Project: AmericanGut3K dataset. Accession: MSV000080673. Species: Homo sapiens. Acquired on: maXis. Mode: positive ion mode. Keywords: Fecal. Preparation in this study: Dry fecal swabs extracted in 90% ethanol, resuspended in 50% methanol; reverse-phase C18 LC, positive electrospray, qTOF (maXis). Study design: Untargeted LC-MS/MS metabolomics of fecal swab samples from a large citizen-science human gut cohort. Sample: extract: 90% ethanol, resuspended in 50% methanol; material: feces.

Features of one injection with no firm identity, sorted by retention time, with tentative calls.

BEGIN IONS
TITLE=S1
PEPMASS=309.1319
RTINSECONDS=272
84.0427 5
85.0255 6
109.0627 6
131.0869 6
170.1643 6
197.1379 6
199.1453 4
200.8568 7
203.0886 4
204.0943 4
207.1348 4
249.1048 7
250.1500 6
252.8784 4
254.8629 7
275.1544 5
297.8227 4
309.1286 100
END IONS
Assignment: Best ion formula, uncertain: C14H22NaO6+. This scan alone may not settle the call.

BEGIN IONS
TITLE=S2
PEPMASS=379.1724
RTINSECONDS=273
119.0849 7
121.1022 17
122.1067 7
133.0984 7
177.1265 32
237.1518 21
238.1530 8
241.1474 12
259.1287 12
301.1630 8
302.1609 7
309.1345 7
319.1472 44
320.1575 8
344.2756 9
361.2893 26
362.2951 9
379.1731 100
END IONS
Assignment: Ion formula C18H28NaO7+; adduct and structure open. This scan alone may not settle the call.

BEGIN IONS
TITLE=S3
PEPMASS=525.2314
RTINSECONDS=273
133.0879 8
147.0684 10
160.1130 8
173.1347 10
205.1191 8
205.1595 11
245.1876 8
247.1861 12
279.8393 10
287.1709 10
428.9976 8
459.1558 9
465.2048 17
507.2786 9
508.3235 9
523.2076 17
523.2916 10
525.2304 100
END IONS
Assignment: Best ion formula, uncertain: C24H38NaO11+. This scan alone may not settle the call.

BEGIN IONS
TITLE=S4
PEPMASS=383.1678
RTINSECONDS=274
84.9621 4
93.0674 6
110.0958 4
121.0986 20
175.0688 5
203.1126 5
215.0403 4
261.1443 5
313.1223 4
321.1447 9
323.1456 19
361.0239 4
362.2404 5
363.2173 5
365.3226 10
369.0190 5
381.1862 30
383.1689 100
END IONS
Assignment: Best ion formula, uncertain: C17H28NaO8+. This scan alone may not settle the call.

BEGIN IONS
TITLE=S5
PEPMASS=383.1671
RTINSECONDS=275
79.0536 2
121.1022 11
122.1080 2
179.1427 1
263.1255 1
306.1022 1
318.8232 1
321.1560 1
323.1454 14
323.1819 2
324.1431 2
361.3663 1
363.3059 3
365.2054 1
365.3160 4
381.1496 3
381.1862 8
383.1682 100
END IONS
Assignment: Best ion formula, uncertain: C17H28NaO8+.

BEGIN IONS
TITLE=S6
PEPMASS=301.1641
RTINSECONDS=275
83.0887 9
93.0695 15 C7H9+
121.1004 100 C9H13+
133.1012 8 C10H13+
138.1320 9
141.1265 6 C9H17O+
145.1064 6
165.0907 6 C10H13O2+
177.1254 6
178.1151 7
179.1568 7
181.1194 13
187.1437 6
219.1710 6
231.1298 10
237.1023 22
251.8987 7
299.2581 8
END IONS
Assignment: Ion C15H25O6+, likely [M+H]+ of C15H24O6; structure open. This scan alone may not settle the call. (p = 0.75)

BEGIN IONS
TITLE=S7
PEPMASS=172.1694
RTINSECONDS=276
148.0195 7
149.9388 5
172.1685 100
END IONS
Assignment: Best ion formula, uncertain: C10H22NO+.

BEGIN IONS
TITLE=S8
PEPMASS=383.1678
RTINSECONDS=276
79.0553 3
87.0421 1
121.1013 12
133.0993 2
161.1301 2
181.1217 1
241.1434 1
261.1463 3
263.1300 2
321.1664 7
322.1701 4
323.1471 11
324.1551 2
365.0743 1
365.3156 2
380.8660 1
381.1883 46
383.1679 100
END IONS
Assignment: Ion C17H28NaO8+, likely [M+Na]+ of C17H28O8; structure open.

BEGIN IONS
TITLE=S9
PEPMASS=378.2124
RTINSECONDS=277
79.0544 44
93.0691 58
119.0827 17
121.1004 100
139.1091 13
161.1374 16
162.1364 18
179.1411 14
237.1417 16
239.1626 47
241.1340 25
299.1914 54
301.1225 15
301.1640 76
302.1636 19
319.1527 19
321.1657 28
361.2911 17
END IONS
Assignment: Best ion formula, uncertain: C17H32NO8+.

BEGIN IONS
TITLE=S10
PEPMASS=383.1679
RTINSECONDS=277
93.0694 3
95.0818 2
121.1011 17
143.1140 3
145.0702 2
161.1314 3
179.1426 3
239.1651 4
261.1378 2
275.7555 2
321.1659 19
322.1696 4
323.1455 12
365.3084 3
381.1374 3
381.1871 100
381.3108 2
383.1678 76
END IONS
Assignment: Ion C17H28NaO8+, likely [M+Na]+ of C17H28O8; structure open.

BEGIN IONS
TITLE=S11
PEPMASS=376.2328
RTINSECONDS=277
93.0675 12
121.1011 80 C9H13+
130.0666 7
133.0987 11
135.1198 14
161.1094 8
161.1323 74 C12H17+
162.1381 18
162.9227 7
179.1420 33 C12H19O+
195.1338 7
237.1516 29
239.1626 100 C14H23O3+
240.1680 11
255.2025 9
284.9200 8
299.1829 76 C16H27O5+
301.1583 12
END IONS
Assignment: Ion C18H34NO7+, likely [M+NH4]+ of C18H30O7; structure open. This scan alone may not settle the call. (p = 0.89)

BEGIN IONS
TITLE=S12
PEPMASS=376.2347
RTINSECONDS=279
81.0697 8 C6H9+
93.0714 12
105.0707 17
121.1011 42 C9H13+
123.0766 8
125.0956 15 C8H13O+
135.1144 15
161.1326 28 C12H17+
177.1051 11
177.1267 8 C12H17O+
179.1434 46 C12H19O+
239.1625 64 C14H23O3+
240.1613 10
282.9708 8
299.1843 100 C16H27O5+
301.1733 12
310.9277 8
353.9308 8
END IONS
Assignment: Ion C18H34NO7+, likely [M+NH4]+ of C18H30O7; structure open. This scan alone may not settle the call. (p = 0.87)

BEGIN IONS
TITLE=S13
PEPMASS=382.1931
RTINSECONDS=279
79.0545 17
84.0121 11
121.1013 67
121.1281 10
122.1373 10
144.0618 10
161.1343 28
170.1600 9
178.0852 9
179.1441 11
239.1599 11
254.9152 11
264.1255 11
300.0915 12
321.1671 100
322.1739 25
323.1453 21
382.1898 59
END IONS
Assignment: By mass alone: 121.1013 C9H13+, 79.0545 C6H7+.

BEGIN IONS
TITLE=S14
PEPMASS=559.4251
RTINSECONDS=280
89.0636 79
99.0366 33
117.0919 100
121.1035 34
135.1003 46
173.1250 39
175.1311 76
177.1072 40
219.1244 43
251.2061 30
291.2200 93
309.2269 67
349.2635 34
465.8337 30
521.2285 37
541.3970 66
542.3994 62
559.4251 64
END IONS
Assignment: Losses from the precursor: NH3 to 542.3994. By mass alone: 135.1003 C6H15O3+.

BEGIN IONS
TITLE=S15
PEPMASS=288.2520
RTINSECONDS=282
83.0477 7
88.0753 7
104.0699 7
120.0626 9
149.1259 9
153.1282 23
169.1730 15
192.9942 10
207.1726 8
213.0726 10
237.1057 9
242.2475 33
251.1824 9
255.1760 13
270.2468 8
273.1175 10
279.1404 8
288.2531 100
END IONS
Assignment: Best ion formula, uncertain: C16H34NO3+.
